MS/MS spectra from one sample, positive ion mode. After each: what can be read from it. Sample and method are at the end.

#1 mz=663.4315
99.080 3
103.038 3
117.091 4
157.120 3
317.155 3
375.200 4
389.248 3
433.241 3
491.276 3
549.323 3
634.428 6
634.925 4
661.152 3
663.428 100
By mass alone: 103.038 C4H7O3+. Formula: undetermined. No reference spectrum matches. Eluted at 490 s.

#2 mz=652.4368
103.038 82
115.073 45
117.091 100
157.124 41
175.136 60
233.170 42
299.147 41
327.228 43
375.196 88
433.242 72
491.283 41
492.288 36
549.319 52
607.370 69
By mass alone: 157.124 C9H17O2+, 103.038 C4H7O3+. Formula: undetermined. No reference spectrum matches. Eluted at 490 s.

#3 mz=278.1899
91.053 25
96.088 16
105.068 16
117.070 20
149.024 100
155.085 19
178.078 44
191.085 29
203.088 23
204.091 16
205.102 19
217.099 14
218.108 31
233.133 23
The ion is C20H24N+. Eluted at 490 s.
Peak formulas, by exact mass: 91.053 = C7H7+ | 105.068 = C8H9+ | 117.070 = C9H9+ | 155.085 = C12H11+ | 191.085 = C15H11+ (C5H13N lost) | 205.102 = C16H13+ (C4H11N lost) | 233.133 = C18H17+ (C2H7N lost)

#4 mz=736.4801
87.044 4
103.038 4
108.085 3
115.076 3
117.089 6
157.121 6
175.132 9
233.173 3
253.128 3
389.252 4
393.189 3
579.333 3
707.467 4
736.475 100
By mass alone: 103.038 C4H7O3+, 87.044 C4H7O2+. Tentative formulas, best first: C44H66NO8+ (score 0.17, explains 83%). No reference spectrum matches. Eluted at 496 s.

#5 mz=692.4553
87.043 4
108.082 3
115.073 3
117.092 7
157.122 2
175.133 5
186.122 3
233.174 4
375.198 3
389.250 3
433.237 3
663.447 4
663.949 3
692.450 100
By mass alone: 108.082 C7H10N+, 87.043 C4H7O2+. Formula: undetermined. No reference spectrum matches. Eluted at 499 s.

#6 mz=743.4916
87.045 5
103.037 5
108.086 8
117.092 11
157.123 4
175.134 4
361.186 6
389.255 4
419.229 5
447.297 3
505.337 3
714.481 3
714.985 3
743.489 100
By mass alone: 103.037 C4H7O3+, 87.045 C4H7O2+. Formula: undetermined. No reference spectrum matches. Eluted at 509 s.

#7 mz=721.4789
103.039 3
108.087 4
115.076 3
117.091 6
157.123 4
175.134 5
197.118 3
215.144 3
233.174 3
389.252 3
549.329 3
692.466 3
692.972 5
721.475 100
Formula: undetermined. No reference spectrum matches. Eluted at 511 s.

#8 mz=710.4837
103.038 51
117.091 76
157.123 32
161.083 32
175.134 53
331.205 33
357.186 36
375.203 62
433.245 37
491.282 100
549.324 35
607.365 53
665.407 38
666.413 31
By mass alone: 103.038 C4H7O3+. Tentative formulas, best first: C39H68NO10+ (score 0.16, explains 100%). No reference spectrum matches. Eluted at 512 s.

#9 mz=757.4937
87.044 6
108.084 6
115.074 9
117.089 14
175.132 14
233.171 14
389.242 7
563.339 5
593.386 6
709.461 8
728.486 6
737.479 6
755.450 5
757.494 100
By mass alone: 87.044 C4H7O2+. Formula: undetermined. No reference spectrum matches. Eluted at 540 s.

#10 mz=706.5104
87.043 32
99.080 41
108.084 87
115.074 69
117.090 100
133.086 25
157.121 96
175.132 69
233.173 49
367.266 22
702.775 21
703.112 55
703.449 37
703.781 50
By mass alone: 87.043 C4H7O2+. Formula: undetermined. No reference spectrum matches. Eluted at 546 s.

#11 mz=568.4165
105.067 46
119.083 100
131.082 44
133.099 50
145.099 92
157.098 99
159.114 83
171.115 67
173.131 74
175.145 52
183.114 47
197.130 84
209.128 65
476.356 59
Tentative formulas, best first: C30H59NNaO7+ (score 0.11, explains 100%). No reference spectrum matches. Eluted at 550 s.

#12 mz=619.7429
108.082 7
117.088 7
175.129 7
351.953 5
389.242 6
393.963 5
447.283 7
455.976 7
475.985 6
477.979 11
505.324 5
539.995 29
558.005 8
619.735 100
Reads as inorganic or metal-containing ion. A better scan would help confirm this. Eluted at 591 s.

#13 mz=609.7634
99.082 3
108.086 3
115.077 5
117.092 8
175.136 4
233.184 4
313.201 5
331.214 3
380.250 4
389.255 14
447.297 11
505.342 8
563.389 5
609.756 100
By mass alone: 115.077 C6H11O2+, 99.082 C6H11O+. Formula: undetermined. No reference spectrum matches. Eluted at 609 s.

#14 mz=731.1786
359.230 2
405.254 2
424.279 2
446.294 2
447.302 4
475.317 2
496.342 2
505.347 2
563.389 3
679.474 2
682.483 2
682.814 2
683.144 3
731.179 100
Tentative composition C32H36NaO18+. A better scan would help confirm this. Eluted at 643 s.

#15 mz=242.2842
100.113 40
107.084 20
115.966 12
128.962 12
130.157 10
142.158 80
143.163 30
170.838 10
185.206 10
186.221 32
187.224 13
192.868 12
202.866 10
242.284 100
The ion is C16H36N+. A better scan would help confirm this. Eluted at 831 s.
Peak formulas, by exact mass: 100.113 = C6H14N+ | 130.157 = C8H20N+ | 142.158 = C9H20N+ | 186.221 = C12H28N+ (C4H8 lost) | 242.284 = C16H36N+ precursor

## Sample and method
Organism: Mus musculus
Instrument: maXis
Study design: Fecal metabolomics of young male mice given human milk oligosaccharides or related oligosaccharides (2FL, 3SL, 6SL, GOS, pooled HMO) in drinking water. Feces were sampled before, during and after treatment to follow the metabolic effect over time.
Treatment stage: Treatment
Method: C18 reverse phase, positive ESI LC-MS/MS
Material: feces
Time: day of treatment: d5
Treatment: drinking water only (control)
Repository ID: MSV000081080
